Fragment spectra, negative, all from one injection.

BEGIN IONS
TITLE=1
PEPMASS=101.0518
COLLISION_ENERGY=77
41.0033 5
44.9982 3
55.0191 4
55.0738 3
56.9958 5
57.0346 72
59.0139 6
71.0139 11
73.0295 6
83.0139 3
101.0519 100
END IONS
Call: No confident match or formula. Observed at 7.7 min.

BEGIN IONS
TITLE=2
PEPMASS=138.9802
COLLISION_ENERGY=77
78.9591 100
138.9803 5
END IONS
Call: Composition C2H4O5P-; not identified further. This scan alone may not settle the call. Observed at 7.8 min.
Assigned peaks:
138.9803 = precursor
78.9591 = O3P- loss of C2H4O2

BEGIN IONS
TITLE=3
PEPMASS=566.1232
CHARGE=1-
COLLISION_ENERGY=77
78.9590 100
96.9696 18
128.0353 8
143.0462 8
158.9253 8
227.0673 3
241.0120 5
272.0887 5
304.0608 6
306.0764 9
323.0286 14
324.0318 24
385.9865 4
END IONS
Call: Small ions: 143.0462 C5H7N2O3-, 128.0353 C5H6NO3-. The spectrum may be mixed. Observed at 7.9 min.

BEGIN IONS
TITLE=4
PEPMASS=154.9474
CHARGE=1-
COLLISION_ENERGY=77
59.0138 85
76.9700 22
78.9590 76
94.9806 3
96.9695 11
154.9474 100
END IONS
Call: Likely inorganic or metal-containing ion. This scan alone may not settle the call. The spectrum may be mixed. Observed at 8.0 min.

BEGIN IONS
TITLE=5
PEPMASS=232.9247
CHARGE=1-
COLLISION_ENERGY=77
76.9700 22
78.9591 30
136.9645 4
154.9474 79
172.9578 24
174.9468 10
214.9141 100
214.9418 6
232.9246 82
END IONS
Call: Likely inorganic or metal-containing ion. The spectrum may be mixed. Observed at 8.0 min.

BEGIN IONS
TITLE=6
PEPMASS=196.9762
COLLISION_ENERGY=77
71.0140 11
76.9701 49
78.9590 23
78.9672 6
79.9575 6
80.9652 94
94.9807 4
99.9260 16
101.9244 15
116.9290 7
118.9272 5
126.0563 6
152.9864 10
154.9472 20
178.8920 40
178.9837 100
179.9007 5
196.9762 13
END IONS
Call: Ion C4H5O7S-, likely [M-H]- of C4H6O7S; structure open. The spectrum may be mixed. Observed at 8.2 min.

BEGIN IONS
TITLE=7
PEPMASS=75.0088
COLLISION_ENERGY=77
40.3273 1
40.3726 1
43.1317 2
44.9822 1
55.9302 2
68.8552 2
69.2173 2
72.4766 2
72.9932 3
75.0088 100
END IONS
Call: Ion C2H3O3-, likely [M-H]- of C2H4O3; structure open. Observed at 8.2 min.

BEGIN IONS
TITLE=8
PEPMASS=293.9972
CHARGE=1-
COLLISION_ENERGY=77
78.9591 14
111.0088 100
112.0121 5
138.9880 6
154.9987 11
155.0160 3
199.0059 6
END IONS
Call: Candidate ion formulas, none certain: C13H6ClFNO4- 0.14. Observed at 8.4 min.

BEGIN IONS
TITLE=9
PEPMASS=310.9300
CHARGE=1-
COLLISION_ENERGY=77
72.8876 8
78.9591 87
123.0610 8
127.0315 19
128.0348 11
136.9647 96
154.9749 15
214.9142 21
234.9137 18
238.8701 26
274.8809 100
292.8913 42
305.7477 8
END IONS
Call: Likely inorganic or metal-containing ion. Observed at 8.6 min.

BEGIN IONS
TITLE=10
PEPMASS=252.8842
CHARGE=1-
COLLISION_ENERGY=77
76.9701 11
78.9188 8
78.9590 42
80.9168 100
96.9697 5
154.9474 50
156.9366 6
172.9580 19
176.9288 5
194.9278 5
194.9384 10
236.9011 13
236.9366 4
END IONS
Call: Likely inorganic or metal-containing ion. The spectrum may be mixed. Observed at 8.6 min.

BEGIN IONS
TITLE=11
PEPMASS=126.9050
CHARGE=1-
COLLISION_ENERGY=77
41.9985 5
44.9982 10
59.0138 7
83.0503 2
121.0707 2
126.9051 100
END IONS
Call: No annotation. Observed at 9.1 min.

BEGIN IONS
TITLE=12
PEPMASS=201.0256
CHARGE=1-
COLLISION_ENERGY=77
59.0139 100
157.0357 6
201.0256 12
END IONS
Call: Candidate ion formulas, none certain: C5H13O4S2- 0.15. Observed at 9.5 min.

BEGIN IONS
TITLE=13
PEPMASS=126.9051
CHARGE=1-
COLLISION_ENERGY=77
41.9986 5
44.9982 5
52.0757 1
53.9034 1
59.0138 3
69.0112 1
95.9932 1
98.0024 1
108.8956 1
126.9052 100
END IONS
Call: Losses from the precursor: H2O to 108.8956. Observed at 9.9 min.

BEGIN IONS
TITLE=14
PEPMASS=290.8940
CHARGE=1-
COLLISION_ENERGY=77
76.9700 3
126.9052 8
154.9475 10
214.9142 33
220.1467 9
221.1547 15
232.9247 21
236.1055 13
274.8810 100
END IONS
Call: Likely inorganic or metal-containing ion. Observed at 9.9 min.

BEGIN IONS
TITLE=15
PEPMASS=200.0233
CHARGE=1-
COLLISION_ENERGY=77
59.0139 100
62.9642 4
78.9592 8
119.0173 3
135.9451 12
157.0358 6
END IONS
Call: Small ions: 59.0139 C2H3O2-. The spectrum may be mixed. Observed at 10.0 min.

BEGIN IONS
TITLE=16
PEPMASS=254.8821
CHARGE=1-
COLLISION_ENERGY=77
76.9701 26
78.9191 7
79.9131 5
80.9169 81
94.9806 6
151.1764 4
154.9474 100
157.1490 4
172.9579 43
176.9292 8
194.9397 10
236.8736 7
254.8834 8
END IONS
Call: Likely inorganic or metal-containing ion. The spectrum may be mixed. Observed at 10.3 min.

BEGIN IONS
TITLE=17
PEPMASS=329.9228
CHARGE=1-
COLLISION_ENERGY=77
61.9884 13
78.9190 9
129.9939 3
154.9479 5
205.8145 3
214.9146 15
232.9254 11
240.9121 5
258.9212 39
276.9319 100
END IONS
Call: Likely inorganic or metal-containing ion. Observed at 10.5 min.

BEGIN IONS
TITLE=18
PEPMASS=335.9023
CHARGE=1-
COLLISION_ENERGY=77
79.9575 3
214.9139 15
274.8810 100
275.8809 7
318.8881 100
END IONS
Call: Likely inorganic or metal-containing ion. Observed at 10.8 min.

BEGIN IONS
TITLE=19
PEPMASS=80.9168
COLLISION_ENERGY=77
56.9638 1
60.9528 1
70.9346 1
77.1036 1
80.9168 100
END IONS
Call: Likely inorganic or metal-containing ion. Observed at 10.8 min.

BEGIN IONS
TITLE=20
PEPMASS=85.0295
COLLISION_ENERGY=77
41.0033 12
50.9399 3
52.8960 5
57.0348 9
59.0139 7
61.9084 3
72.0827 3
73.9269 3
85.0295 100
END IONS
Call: Ion C4H5O2-, likely [M-H]- of C4H6O2; structure open. This scan alone may not settle the call. Observed at 11.4 min.
Assigned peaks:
85.0295 = precursor
59.0139 = C2H3O2- loss of C2H2
57.0348 = C3H5O- loss of CO
41.0033 = C2HO- loss of C2H4O
Structure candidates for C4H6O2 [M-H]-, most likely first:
Methacrylic acid, C=C(C)C(=O)O: 30%
Crotonic acid, CC=CC(=O)O: 11%
buta-1,3-diene-2,3-diol, C=C(O)C(=C)O: 8%
Vinyl acetate, C=COC(C)=O: 4%
other: 47%

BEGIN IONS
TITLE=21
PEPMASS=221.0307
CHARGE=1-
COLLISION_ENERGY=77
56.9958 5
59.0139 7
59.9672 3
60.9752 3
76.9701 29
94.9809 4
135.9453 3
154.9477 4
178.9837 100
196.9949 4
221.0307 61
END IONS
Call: Likely inorganic or metal-containing ion. Observed at 11.4 min.

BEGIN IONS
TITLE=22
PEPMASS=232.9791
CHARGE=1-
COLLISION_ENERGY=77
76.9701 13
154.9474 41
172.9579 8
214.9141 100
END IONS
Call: Likely inorganic or metal-containing ion. The spectrum may be mixed. Observed at 12.0 min.

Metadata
Source: Mus musculus
MS platform: Thermo orbitrap exploris 240
Time: 24 h
Treatment: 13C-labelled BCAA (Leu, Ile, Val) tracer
Material: differentiated brown adipocytes
Genotype: MBC knockout
Sample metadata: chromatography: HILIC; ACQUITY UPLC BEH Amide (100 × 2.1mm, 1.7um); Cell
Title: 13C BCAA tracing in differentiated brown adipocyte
